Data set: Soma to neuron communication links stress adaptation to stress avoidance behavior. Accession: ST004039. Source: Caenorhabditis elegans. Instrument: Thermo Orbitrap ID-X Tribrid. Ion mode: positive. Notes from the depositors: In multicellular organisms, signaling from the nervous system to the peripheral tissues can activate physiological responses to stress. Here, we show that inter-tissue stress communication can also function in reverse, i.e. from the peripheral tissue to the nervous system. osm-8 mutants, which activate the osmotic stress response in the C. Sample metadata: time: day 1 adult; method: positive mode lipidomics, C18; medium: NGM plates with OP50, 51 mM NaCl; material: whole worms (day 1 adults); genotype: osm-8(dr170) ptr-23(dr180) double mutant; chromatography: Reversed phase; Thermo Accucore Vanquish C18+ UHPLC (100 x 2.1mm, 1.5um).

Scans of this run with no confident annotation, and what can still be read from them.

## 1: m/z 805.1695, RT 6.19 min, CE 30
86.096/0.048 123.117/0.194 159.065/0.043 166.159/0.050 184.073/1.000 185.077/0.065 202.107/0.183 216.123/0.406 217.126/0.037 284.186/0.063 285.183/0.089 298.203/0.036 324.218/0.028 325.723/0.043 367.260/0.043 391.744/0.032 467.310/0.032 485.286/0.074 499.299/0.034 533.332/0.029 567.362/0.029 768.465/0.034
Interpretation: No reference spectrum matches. Formula: undetermined. By mass alone: 166.159 C11H20N+, 123.117 C9H15+. The spectrum may be mixed.

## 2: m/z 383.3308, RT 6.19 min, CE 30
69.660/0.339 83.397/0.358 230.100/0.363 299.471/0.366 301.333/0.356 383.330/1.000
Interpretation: Best ion formula, uncertain: C27H43O+. This scan alone may not settle the call. Some main peaks are unassigned, so the spectrum may be mixed. The spectrum may be mixed.

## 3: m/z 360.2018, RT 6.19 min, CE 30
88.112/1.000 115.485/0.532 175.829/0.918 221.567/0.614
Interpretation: Best ion formula, uncertain: C17H30NO7+. This ion alone may not settle the call. Some main peaks are unassigned, so the spectrum may be mixed. The spectrum may be mixed.

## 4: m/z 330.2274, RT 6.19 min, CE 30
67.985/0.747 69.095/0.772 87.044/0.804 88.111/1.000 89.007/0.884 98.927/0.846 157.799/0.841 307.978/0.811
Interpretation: Best ion formula, uncertain: C17H32NO5+. Some main peaks are unassigned, so the spectrum may be mixed. The spectrum may be mixed.

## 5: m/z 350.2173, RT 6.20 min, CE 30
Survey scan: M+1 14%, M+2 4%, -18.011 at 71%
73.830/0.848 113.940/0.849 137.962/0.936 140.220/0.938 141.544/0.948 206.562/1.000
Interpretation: Best ion formula, uncertain: C16H32NO7+. This ion alone may not settle the call. Some main peaks are unassigned, so the spectrum may be mixed.

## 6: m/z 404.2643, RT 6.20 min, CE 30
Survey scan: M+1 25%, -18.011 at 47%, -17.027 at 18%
59.060/0.428 65.000/0.234 73.997/0.215 88.112/1.000 [C5H14N+] 97.065/0.218 [C6H9O+] 102.127/0.276 [C6H16N+] 169.087/0.317
Interpretation: Best ion formula, uncertain: C20H38NO7+. This scan alone may not settle the call.

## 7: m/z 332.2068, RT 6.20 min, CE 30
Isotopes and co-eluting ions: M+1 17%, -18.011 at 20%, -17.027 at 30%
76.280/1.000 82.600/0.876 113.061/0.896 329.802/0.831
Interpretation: Best ion formula, uncertain: C16H30NO6+. This scan alone may not settle the call. Some main peaks are unassigned, so the spectrum may be mixed.

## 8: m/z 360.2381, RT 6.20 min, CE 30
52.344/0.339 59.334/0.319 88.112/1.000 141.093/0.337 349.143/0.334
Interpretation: Best ion formula, uncertain: C18H34NO6+. This scan alone may not settle the call. Some main peaks are unassigned, so the spectrum may be mixed. The spectrum may be mixed.

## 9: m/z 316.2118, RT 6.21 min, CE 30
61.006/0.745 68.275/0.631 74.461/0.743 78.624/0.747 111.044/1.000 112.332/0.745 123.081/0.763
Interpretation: Best ion formula, uncertain: C16H30NO5+. Some main peaks are unassigned, so the spectrum may be mixed. The spectrum may be mixed.

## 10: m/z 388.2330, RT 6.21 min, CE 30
57.367/0.188 88.112/1.000 [C5H14N+] 179.680/0.194 192.622/0.189 330.854/0.191
Interpretation: Best ion formula, uncertain: C19H34NO7+. This ion alone may not settle the call. The spectrum may be mixed.

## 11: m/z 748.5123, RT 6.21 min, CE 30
88.080/0.208 95.085/0.264 [C7H11+] 109.101/0.225 [C8H13+] 127.062/0.169 184.074/1.000 [C5H15NO4P+] 335.261/0.341 [C24H33N+•] 398.778/0.182 573.491/0.254 619.474/0.558
Interpretation: Tentatively the lipid PS 33:1 (C39H74NO10P, [M+H]+). The spectrum may be mixed.

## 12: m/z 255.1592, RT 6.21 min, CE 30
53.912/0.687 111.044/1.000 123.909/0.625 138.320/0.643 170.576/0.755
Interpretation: Ion formula C14H23O4+; adduct and structure open. This scan alone may not settle the call. Some main peaks are unassigned, so the spectrum may be mixed. The spectrum may be mixed.

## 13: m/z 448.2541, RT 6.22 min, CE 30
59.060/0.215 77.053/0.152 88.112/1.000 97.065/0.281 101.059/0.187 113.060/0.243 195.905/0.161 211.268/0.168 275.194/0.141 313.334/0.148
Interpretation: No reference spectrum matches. Formula: undetermined. By mass alone: 113.060 C6H9O2+, 88.112 C5H14N+, 59.060 C2H7N2+. The spectrum may be mixed.

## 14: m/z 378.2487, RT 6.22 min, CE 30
57.033/0.506 [C3H5O+] 59.060/0.646 73.065/0.516 [C4H9O+] 97.065/0.849 [C6H9O+] 99.044/1.000 [C5H7O2+] 101.059/0.510 [C5H9O2+] 109.101/0.529 [C8H13+] 113.060/0.650 [C6H9O2+]
Interpretation: Best ion formula, uncertain: C18H36NO7+. The spectrum may be mixed.

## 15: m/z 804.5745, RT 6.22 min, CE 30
86.097/0.030 123.117/0.229 [C9H15+] 159.065/0.060 [C7H11O4+] 166.159/0.104 [C11H20N+] 184.073/1.000 [C5H15NO4P+] 185.077/0.048 202.107/0.221 [C9H16NO4+] 216.123/0.526 [C10H18NO4+] 217.126/0.033 284.187/0.070 284.685/0.042 285.182/0.123 [C12H30O5P+] 298.202/0.050 325.723/0.046 367.259/0.044 391.745/0.055 485.284/0.095 499.300/0.040 567.365/0.047 [C28H56O9P+] 568.367/0.035 699.403/0.036 768.472/0.036
Interpretation: Best ion formula, uncertain: C43H83NO10P+. The spectrum may be mixed.

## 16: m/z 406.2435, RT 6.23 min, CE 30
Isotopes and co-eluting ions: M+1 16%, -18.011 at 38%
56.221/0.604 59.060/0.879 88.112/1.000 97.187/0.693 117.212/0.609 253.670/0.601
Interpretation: Best ion formula, uncertain: C19H36NO8+. This scan alone may not settle the call. Some main peaks are unassigned, so the spectrum may be mixed.

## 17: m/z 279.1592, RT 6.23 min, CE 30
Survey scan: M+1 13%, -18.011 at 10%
72.984/0.056 95.982/0.058 123.118/0.055 149.023/1.000 [C8H5O3+] 150.026/0.078 190.197/0.059
Interpretation: Ion formula C16H23O4+; adduct and structure open. This scan alone may not settle the call.
Chance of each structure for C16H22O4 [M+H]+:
0.23 Dibutyl phthalate, CCCCOC(=O)c1ccccc1C(=O)OCCCC
0.09 Diisobutyl phthalate, CC(C)COC(=O)c1ccccc1C(=O)OCC(C)C
0.07 Octyl hydrogen phthalate, CCCCCCCCOC(=O)c1ccccc1C(=O)O
0.03 2-(2-methylheptoxycarbonyl)benzoic acid, CCCCCC(C)COC(=O)c1ccccc1C(=O)O
0.58 other

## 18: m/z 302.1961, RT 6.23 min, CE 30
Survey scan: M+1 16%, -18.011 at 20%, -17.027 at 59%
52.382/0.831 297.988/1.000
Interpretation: Best ion formula, uncertain: C15H28NO5+. This scan alone may not settle the call. Some main peaks are unassigned, so the spectrum may be mixed.

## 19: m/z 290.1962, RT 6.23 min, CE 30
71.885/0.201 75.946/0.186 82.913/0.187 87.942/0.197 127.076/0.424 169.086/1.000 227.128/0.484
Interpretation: Best ion formula, uncertain: C14H28NO5+. This scan alone may not settle the call. Some main peaks are unassigned, so the spectrum may be mixed. The spectrum may be mixed.

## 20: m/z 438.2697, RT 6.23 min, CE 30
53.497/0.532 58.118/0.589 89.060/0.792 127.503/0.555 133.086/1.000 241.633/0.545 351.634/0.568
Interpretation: Best ion formula, uncertain: C20H40NO9+. This ion alone may not settle the call. Some main peaks are unassigned, so the spectrum may be mixed. The spectrum may be mixed.

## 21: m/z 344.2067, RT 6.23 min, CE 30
59.060/0.269 88.112/1.000 [C5H14N+] 136.214/0.380
Interpretation: Best ion formula, uncertain: C17H30NO6+. This ion alone may not settle the call. The spectrum may be mixed.

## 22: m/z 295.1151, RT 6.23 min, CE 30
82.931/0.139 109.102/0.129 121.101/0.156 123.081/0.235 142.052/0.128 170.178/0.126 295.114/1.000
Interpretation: Ion formula C13H20NaO6+; adduct and structure open. This ion alone may not settle the call. The spectrum may be mixed.
